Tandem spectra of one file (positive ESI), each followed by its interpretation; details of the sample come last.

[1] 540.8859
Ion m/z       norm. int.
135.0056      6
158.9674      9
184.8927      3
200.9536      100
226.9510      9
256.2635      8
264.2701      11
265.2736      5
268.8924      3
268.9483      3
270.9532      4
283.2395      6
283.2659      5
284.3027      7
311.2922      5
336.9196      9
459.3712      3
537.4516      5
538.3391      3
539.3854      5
Reads as inorganic or metal-containing ion. (p = 0.80). tR 9.3 min.

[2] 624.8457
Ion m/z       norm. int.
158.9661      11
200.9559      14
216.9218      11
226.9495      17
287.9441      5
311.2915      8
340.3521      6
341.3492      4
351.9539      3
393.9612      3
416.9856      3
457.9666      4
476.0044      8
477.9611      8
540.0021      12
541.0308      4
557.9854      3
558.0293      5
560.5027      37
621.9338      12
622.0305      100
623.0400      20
Reads as inorganic or metal-containing ion. (p = 0.80). tR 9.5 min.

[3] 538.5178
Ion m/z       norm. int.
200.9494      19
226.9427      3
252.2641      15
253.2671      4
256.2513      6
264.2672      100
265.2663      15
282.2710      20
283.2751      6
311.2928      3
Likely formula C34H67NO3 ([M+H]+, ion C34H68NO3+). Likely class: Sphingolipids. This scan alone may not settle the call. (p = 0.93). tR 9.5 min.

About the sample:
Source given for the study: animalia
MS platform: maXis
Preparation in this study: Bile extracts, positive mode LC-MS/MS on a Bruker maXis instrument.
Method: positive mode LC-MS/MS, maXis
Material: bile
Study: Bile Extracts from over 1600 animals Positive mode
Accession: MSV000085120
